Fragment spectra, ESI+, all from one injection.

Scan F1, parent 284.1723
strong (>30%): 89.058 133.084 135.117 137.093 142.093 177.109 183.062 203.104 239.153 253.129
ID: Mass differences fit CH5N to 253.129. Fragments with one fitting formula: 135.117 C10H15+, 89.058 C4H9O2+. Often a marker: 89.058 (polyethylene glycol unit); isomers are possible. No formula scored well. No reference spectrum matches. Observed at 127 s.

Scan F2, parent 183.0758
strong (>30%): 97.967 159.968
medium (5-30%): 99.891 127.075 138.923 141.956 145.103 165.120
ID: Reads as inorganic or metal-containing ion. Confidence 0.80. Observed at 139 s.

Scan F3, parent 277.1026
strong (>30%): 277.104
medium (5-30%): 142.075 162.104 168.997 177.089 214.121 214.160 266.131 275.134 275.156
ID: Ion formula probably C13H18NaO5+. This scan alone may not settle the call. Observed at 209 s.

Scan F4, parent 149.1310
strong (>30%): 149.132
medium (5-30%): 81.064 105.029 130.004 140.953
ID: Ion formula probably C11H17+. This scan alone may not settle the call. Observed at 252 s.

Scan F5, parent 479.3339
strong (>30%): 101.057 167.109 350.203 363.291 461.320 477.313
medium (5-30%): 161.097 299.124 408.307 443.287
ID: Mass differences fit H2O to 461.320. No formula scored well. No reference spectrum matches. Observed at 288 s.

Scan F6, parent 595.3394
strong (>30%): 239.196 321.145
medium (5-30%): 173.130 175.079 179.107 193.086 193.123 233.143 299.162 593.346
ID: No formula scored well. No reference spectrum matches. Observed at 307 s.

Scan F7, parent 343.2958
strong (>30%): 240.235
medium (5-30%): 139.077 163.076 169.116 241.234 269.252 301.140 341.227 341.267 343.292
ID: Composition C19H39N2O3+; not identified further. Observed at 539 s.

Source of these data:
Organism or sample type: Homo sapiens
MS platform: maXis
Preparation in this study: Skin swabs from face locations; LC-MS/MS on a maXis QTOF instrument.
Sample: time: day 1, 0 hours after first use; material: facial skin swab; treatment: Colgate facial cleanser
Study: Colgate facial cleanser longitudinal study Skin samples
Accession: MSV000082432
